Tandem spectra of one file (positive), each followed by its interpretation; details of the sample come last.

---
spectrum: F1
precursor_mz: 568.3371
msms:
- [86.096, 20, "C5H12N+"]
- [104.106, 53, "C5H14NO+"]
- [105.110, 3]
- [124.999, 13, "C2H6O4P+"]
- [146.981, 4]
- [166.062, 4]
- [184.072, 100, "C5H15NO4P+"]
- [185.076, 5]
- [507.248, 3]
- [566.321, 8]
- [568.339, 49, "C30H51NO7P+ precursor"]
Tentatively the lipid LPC 22:6 (C30H50NO7P, [M+H]+). RT = 681 s

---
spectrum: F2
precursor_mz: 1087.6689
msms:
- [104.106, 71, "C5H14NO+"]
- [184.072, 83, "C5H15NO4P+"]
- [526.330, 7]
- [544.340, 100]
- [568.339, 2]
- [1087.671, 83, "C56H101N2O14P2+ precursor"]
Composition C56H101N2O14P2+; not identified further. RT = 682 s

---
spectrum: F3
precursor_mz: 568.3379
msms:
- [86.096, 15, "C5H12N+"]
- [104.106, 32, "C5H14NO+"]
- [124.999, 11, "C2H6O4P+"]
- [146.980, 3]
- [184.072, 100, "C5H15NO4P+"]
- [568.337, 25, "C30H51NO7P+ precursor"]
Tentatively the lipid LPC 22:6 (C30H50NO7P, [M+H]+). RT = 697 s

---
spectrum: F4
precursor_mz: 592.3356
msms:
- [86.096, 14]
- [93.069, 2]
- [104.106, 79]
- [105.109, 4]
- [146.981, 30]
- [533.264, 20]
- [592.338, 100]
Small ions: 104.106 C5H14NO+, 86.096 C5H12N+. Possible markers: 104.106 (choline), 86.096 (leucine or isoleucine immonium). RT = 700 s

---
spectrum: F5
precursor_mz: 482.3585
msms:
- [86.096, 24, "C5H12N+"]
- [104.106, 100, "C5H14NO+"]
- [124.999, 26, "C2H6O4P+"]
- [184.072, 45, "C5H15NO4P+"]
- [339.288, 9, "C21H39O3+"]
- [480.308, 5]
- [482.359, 78, "C24H53NO6P+ precursor"]
Likely the lipid LPC O-16:0 (C24H52NO6P, [M+H]+). RT = 720 s

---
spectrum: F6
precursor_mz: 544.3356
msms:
- [86.096, 25, "C5H12N+"]
- [104.106, 100, "C5H14NO+"]
- [146.981, 22]
- [184.073, 83, "C5H15NO4P+"]
- [339.289, 12, "C24H37N+•"]
- [485.265, 18, "C25H42O7P+"]
- [544.337, 83, "C28H51NO7P+ precursor"]
Tentatively the lipid LPC 20:4 (C28H50NO7P, [M+H]+). RT = 722 s

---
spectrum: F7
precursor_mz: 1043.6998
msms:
- [104.106, 48, "C5H14NO+"]
- [184.072, 61, "C5H15NO4P+"]
- [504.344, 7]
- [522.354, 100]
- [1043.701, 62, "C52H105N2O14P2+ precursor"]
Composition C52H105N2O14P2+; not identified further. RT = 724 s

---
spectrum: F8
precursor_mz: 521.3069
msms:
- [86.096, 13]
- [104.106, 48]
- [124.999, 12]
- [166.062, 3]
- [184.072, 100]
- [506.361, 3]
Small ions: 104.106 C5H14NO+, 86.096 C5H12N+. Possible markers: 104.106 (choline). RT = 779 s

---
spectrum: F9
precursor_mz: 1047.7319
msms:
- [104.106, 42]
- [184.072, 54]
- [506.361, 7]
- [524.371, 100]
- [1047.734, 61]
Composition C52H109N2O14P2+; not identified further. RT = 780 s

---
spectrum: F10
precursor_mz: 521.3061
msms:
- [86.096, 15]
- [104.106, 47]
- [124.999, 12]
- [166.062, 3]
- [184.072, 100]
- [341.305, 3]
Small ions: 104.106 C5H14NO+, 86.096 C5H12N+. Possible markers: 104.106 (choline). RT = 780 s

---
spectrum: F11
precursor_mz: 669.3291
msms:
- [83.048, 19, "C5H7O+"]
- [147.116, 4, "C11H15+"]
- [175.015, 5, "C6H8O4P+"]
- [181.025, 61, "C5H10O5P+"]
- [189.030, 13, "C7H10O4P+"]
- [227.046, 13, "C10H12O4P+"]
- [239.046, 3, "C11H12O4P+"]
- [241.062, 5, "C11H14O4P+"]
- [245.093, 13, "C11H18O4P+"]
- [257.057, 4, "C11H14O5P+"]
- [283.109, 16, "C14H20O4P+"]
- [297.125, 2]
- [313.119, 35]
- [353.188, 2]
- [369.182, 55, "C19H30O5P+"]
- [557.206, 8]
- [613.269, 7]
- [669.331, 100, "C34H55O9P2+ precursor"]
Ion C34H55O9P2+, likely [M+H]+ of C34H54O9P2; structure open. RT = 930 s.
Chance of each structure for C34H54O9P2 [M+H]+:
  COP(=O)(OCC1(CO)COP(=O)(Oc2ccc(C(C)(C)C)cc2C(C)(C)C)OC1)Oc1ccc(C(C)(C)C)cc1C(C)(C)C (in silico): 19%
  something else: 81%

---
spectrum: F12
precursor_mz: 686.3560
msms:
- [83.048, 14, "C5H7O+"]
- [181.025, 35, "C5H10O5P+"]
- [245.093, 10, "C11H18O4P+"]
- [313.119, 30]
- [369.182, 65]
- [669.330, 100, "C34H55O9P2+"]
Ion C34H58NO9P2+, likely [M+NH4]+ of C34H54O9P2; structure open. RT = 931 s

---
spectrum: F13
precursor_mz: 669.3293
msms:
- [83.049, 24, "C5H7O+"]
- [147.116, 5, "C11H15+"]
- [181.025, 69, "C5H10O5P+"]
- [189.030, 17, "C7H10O4P+"]
- [227.046, 13, "C10H12O4P+"]
- [239.046, 4, "C11H12O4P+"]
- [241.062, 5, "C11H14O4P+"]
- [245.093, 14, "C11H18O4P+"]
- [257.056, 5, "C11H14O5P+"]
- [283.108, 17, "C14H20O4P+"]
- [297.124, 2]
- [313.119, 41]
- [353.187, 2]
- [369.182, 61, "C19H30O5P+"]
- [383.199, 2]
- [557.207, 8]
- [613.270, 5]
- [669.331, 100, "C34H55O9P2+ precursor"]
Ion C34H55O9P2+, likely [M+H]+ of C34H54O9P2; structure open. This scan alone may not settle the call. RT = 933 s.
Chance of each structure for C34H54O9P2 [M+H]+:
  COP(=O)(OCC1(CO)COP(=O)(Oc2ccc(C(C)(C)C)cc2C(C)(C)C)OC1)Oc1ccc(C(C)(C)C)cc1C(C)(C)C (in silico): 15%
  something else: 85%

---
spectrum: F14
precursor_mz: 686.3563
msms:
- [181.026, 38, "C5H10O5P+"]
- [227.046, 6, "C10H12O4P+"]
- [313.119, 27]
- [369.182, 66]
- [613.268, 12, "C30H47O9P2+"]
- [669.331, 100]
Ion C34H58NO9P2+, likely [M+NH4]+ of C34H54O9P2; structure open. RT = 934 s

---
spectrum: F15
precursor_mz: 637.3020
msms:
- [83.049, 4, "C5H7O+"]
- [133.100, 2]
- [147.116, 18, "C11H15+"]
- [163.014, 3, "C5H8O4P+"]
- [239.046, 10, "C11H12O4P+"]
- [260.992, 2]
- [295.108, 3, "C15H20O4P+"]
- [337.023, 60]
- [393.085, 44, "C15H23O8P2+"]
- [469.118, 7]
- [525.179, 17, "C25H35O8P2+"]
- [581.242, 26]
- [637.305, 100, "C33H51O8P2+ precursor"]
Ion formula probably C33H51O8P2+. RT = 940 s

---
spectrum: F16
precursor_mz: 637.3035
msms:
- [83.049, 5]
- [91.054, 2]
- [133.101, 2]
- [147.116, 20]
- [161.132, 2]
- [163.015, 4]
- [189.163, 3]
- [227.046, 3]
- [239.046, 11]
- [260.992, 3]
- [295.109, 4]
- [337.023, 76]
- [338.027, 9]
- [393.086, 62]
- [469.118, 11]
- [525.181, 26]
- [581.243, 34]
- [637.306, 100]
Small ions: 147.116 C11H15+, 83.049 C5H7O+. RT = 941 s

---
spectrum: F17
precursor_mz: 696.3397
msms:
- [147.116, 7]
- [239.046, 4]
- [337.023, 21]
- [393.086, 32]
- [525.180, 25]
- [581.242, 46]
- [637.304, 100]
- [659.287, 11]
Small ions: 147.116 C11H15+. Formula candidates: C44H46N3O5+, score 0.09. RT = 945 s

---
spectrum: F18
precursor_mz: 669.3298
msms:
- [83.049, 27, "C5H7O+"]
- [147.116, 5, "C11H15+"]
- [181.025, 72, "C5H10O5P+"]
- [189.031, 18, "C7H10O4P+"]
- [227.046, 15, "C10H12O4P+"]
- [245.093, 14, "C11H18O4P+"]
- [283.109, 17]
- [313.119, 40]
- [369.182, 48, "C19H30O5P+"]
- [557.206, 7]
- [613.270, 12]
- [669.331, 100, "C34H55O9P2+ precursor"]
Ion C34H55O9P2+, likely [M+H]+ of C34H54O9P2; structure open. This scan alone may not settle the call. RT = 948 s.
Chance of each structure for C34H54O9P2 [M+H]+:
  COP(=O)(OCC1(CO)COP(=O)(Oc2ccc(C(C)(C)C)cc2C(C)(C)C)OC1)Oc1ccc(C(C)(C)C)cc1C(C)(C)C (in silico): 14%
  something else: 86%

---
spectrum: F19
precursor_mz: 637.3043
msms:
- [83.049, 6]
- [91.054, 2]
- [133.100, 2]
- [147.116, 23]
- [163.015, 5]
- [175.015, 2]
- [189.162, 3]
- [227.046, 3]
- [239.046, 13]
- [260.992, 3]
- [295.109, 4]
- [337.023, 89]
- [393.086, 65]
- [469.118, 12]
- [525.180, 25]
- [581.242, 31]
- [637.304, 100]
[M+H]+ of C33H50O8P2; best candidate, uncertain: CC(C)(C)c1ccc(OP2(=O)OCC3(CO2)COP(=O)(Oc2ccc(C(C)(C)C)cc2C(C)(C)C)OC3)c(C(C)(C)C)c1. RT = 956 s

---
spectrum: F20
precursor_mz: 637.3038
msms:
- [83.048, 7, "C5H7O+"]
- [133.100, 2]
- [147.116, 26, "C11H15+"]
- [163.015, 4, "C5H8O4P+"]
- [175.014, 2]
- [189.163, 4]
- [227.045, 3]
- [239.046, 15, "C11H12O4P+"]
- [260.991, 3]
- [295.109, 4]
- [337.023, 97]
- [393.085, 70, "C15H23O8P2+"]
- [469.117, 12, "C21H27O8P2+"]
- [525.179, 26, "C25H35O8P2+"]
- [581.242, 31, "C29H43O8P2+"]
- [637.304, 100, "C33H51O8P2+ precursor"]
[M+H]+ of C33H50O8P2; best candidate, uncertain: CC(C)(C)c1ccc(OP2(=O)OCC3(CO2)COP(=O)(Oc2ccc(C(C)(C)C)cc2C(C)(C)C)OC3)c(C(C)(C)C)c1. RT = 957 s.
Chance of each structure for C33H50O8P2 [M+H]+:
  CC(C)(C)c1ccc(OP2(=O)OCC3(CO2)COP(=O)(Oc2ccc(C(C)(C)C)cc2C(C)(C)C)OC3)c(C(C)(C)C)c1: 63%
  something else: 37%

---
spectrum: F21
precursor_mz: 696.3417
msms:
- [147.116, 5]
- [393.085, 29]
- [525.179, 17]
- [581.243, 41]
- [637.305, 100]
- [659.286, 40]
Small ions: 147.116 C11H15+. Formula candidates: C31H54NO16+, score 0.27. RT = 958 s

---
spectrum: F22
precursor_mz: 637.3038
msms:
- [83.049, 6, "C5H7O+"]
- [133.100, 2]
- [147.116, 23, "C11H15+"]
- [163.014, 4, "C5H8O4P+"]
- [175.015, 2]
- [189.162, 4]
- [239.046, 13, "C11H12O4P+"]
- [260.991, 3]
- [295.108, 5, "C15H20O4P+"]
- [337.022, 91]
- [393.085, 67, "C15H23O8P2+"]
- [469.117, 10, "C21H27O8P2+"]
- [525.180, 24]
- [581.242, 29, "C29H43O8P2+"]
- [637.304, 100, "C33H51O8P2+ precursor"]
[M+H]+ of C33H50O8P2; best candidate, uncertain: CC(C)(C)c1ccc(OP2(=O)OCC3(CO2)COP(=O)(Oc2ccc(C(C)(C)C)cc2C(C)(C)C)OC3)c(C(C)(C)C)c1. RT = 959 s.
Chance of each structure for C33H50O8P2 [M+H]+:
  CC(C)(C)c1ccc(OP2(=O)OCC3(CO2)COP(=O)(Oc2ccc(C(C)(C)C)cc2C(C)(C)C)OC3)c(C(C)(C)C)c1: 64%
  something else: 36%

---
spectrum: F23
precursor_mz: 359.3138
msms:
- [67.054, 5, "C5H7+"]
- [71.085, 21, "C5H11+"]
- [81.070, 26, "C6H9+"]
- [83.085, 18, "C6H11+"]
- [85.101, 35, "C6H13+"]
- [95.085, 54, "C7H11+"]
- [97.101, 28, "C7H13+"]
- [99.117, 5, "C7H15+"]
- [109.101, 29, "C8H13+"]
- [111.116, 12, "C8H15+"]
- [123.116, 16, "C9H15+"]
- [137.132, 10, "C10H17+"]
- [151.148, 4]
- [249.257, 9, "C18H33+"]
- [267.268, 89]
- [341.305, 100]
Likely the lipid MG 18:0 (C21H42O4, [M+H]+). RT = 985 s

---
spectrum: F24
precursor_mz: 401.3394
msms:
- [81.069, 16, "C6H9+"]
- [95.085, 24, "C7H11+"]
- [105.070, 6, "C8H9+"]
- [109.101, 10, "C8H13+"]
- [123.116, 4, "C9H15+"]
- [133.100, 6, "C10H13+"]
- [135.116, 8, "C10H15+"]
- [147.116, 6, "C11H15+"]
- [159.116, 7, "C12H15+"]
- [175.112, 11]
- [229.157, 3, "C16H21O+"]
- [401.341, 100, "C27H45O2+ precursor"]
[M+H]+ of C27H44O2; best candidate, uncertain: 7-Oxocholesterol, CC(C)CCCC(C)C1CCC2C3C(=O)C=C4CC(O)CCC4(C)C3CCC12C. Class: Steroids and steroid derivatives. RT = 1019 s.
Chance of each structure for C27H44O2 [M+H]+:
  7-Oxocholesterol, CC(C)CCCC(C)C1CCC2C3C(=O)C=C4CC(O)CCC4(C)C3CCC12C: 61%
  something else: 39%

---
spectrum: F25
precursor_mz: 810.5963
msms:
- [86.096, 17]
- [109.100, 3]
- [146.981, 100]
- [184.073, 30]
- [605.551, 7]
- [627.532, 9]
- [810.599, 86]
Composition C46H85NO8P+; not identified further. This scan alone may not settle the call. RT = 1037 s

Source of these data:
Sample origin: Mus musculus
MS platform: impact II
Study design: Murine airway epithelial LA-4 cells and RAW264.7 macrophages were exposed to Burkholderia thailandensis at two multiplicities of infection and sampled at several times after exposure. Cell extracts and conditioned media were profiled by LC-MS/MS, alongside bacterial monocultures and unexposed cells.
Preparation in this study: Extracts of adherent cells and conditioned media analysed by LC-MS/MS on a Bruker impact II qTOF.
Run details: material: conditioned medium; treatment: exposed to B. thailandensis; time: 24 h post exposure; strain: LA-4
Data set: Burkholderia thailandensis-exposed Murine Airway Epithelial and Murine Macrophage Cells and Monocultures
MassIVE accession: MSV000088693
